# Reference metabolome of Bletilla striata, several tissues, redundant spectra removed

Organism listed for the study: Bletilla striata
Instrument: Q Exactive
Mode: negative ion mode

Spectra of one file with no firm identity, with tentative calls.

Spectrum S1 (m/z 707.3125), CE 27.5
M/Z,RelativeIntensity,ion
59.014,1.000,C2H3O2-
71.014,0.089,C3H3O2-
85.030,0.048,C4H5O2-
101.024,0.095,C4H5O3-
113.024,0.040,C5H5O3-
161.045,0.044,C6H9O5-
235.118,0.199,
277.129,0.097,
Annotation: Ion formula probably C32H51O17-.

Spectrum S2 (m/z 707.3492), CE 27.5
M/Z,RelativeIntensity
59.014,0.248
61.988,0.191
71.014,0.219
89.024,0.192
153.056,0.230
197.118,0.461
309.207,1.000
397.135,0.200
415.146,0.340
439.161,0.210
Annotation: Ion formula probably C33H55O16-.

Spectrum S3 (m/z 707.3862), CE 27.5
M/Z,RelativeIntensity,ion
59.014,1.000,C2H3O2-
71.014,0.764,C3H3O2-
85.029,0.336,C4H5O2-
101.024,0.432,C4H5O3-
113.024,0.331,C5H5O3-
127.077,0.401,C7H11O2-
171.066,0.277,C8H11O4-
439.160,0.577,
647.364,0.983,
665.375,0.944,
Annotation: Ion formula probably C34H59O15-.

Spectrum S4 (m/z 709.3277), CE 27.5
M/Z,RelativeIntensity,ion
59.014,1.000,C2H3O2-
71.014,0.218,C3H3O2-
85.030,0.052,C4H5O2-
101.024,0.100,C4H5O3-
115.004,0.337,C4H3O4-
123.045,0.183,C7H7O2-
161.046,0.056,C6H9O5-
235.119,0.182,C10H19O6-
277.129,0.070,
383.098,0.248,
Annotation: Ion formula probably C32H53O17-.

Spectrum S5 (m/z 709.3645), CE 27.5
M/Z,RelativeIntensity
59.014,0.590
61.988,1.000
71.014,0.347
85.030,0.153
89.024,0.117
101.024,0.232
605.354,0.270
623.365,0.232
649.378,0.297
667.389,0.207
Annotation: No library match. Formula: undetermined. Mass differences fit C3H2O3 to 623.365. Small ions: 101.024 C4H5O3-, 89.024 C3H5O3-, 85.030 C4H5O2-, 71.014 C3H3O2-, 59.014 C2H3O2-.

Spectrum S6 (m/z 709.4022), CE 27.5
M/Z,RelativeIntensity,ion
59.014,0.872,C2H3O2-
61.988,0.205,
71.014,0.665,C3H3O2-
85.029,0.321,C4H5O2-
89.024,0.240,C3H5O3-
101.024,0.429,C4H5O3-
113.024,0.321,C5H5O3-
487.327,0.187,
649.379,1.000,
667.389,0.902,
Annotation: Composition C34H61O15-; not identified further.

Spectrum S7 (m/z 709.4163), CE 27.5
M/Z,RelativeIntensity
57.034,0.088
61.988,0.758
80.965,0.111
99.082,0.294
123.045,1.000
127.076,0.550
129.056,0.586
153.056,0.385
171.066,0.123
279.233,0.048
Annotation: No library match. Formula: undetermined. Small ions: 129.056 C6H9O3-, 127.076 C7H11O2-, 123.045 C7H7O2-, 99.082 C6H11O-, 57.034 C3H5O-.

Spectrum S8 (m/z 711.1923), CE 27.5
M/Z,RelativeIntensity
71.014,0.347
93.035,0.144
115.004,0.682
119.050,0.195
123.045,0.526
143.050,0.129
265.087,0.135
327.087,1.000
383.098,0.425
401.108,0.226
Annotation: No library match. Formula: undetermined. Small ions: 123.045 C7H7O2-, 119.050 C8H7O-, 115.004 C4H3O4-, 93.035 C6H5O-, 71.014 C3H3O2-.

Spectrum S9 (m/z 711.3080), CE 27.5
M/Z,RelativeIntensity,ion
59.014,0.626,C2H3O2-
71.014,0.599,C3H3O2-
85.029,0.178,C4H5O2-
89.024,0.362,C3H5O3-
101.024,0.320,C4H5O3-
113.024,0.286,C5H5O3-
115.004,0.313,C4H3O4-
123.045,0.175,C7H7O2-
549.254,0.167,
711.308,1.000,C31H51O18- (precursor)
Annotation: Ion formula probably C31H51O18-.

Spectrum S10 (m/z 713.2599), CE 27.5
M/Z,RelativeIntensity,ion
132.022,0.094,
133.030,0.133,C8H5O2-
134.037,0.771,C8H6O2-•
135.045,0.280,C8H7O2-
160.017,0.236,
161.024,0.157,C9H5O3-
175.040,0.191,C10H7O3-
179.035,0.168,C9H7O4-
193.050,0.299,C10H9O4-
713.260,1.000,C40H41O12- (precursor)
Annotation: Tentatively COc1ccc(C=CC(=O)OCC(Cc2ccc(O)c(OC)c2)C(COC(=O)C=Cc2ccc(O)c(OC)c2)Cc2ccc(O)c(OC)c2)cc1O or a related isomer (C40H42O12, [M-H]-).
Ranked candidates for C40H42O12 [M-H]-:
COc1cc(C=CC(=O)OCC(Cc2ccc(O)c(OC)c2)C(COC(=O)C=Cc2ccc(O)c(OC)c2)Cc2ccc(O)c(OC)c2)ccc1O (30%)
COc1ccc(C=CC(=O)OCC(Cc2ccc(O)c(OC)c2)C(COC(=O)C=Cc2ccc(O)c(OC)c2)Cc2ccc(O)c(OC)c2)cc1O (17%)
something else (53%)

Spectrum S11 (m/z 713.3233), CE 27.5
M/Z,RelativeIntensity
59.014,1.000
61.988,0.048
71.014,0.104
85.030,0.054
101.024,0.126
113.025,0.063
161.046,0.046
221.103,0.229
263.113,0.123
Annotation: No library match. Formula: undetermined. Small ions: 113.025 C5H5O3-, 101.024 C4H5O3-, 85.030 C4H5O2-, 71.014 C3H3O2-, 59.014 C2H3O2-.

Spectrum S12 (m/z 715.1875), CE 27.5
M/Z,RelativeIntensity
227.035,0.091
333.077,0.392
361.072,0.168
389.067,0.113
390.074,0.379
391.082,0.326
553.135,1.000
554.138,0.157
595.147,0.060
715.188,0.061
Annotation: Likely formula C34H36O17 ([M-H]-, ion C34H35O17-).

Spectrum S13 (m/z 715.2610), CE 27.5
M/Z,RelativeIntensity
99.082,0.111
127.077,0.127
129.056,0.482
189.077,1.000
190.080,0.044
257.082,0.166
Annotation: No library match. Formula: undetermined. Small ions: 129.056 C6H9O3-, 127.077 C7H11O2-, 99.082 C6H11O-.

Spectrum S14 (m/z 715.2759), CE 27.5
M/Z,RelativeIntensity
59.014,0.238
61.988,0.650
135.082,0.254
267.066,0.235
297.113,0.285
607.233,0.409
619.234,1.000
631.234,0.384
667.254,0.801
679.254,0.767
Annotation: Composition C40H43O12-; not identified further.

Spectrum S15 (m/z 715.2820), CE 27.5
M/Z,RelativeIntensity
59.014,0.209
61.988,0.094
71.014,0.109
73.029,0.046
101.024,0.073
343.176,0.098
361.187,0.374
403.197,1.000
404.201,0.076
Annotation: Ion formula probably C33H47O17-.
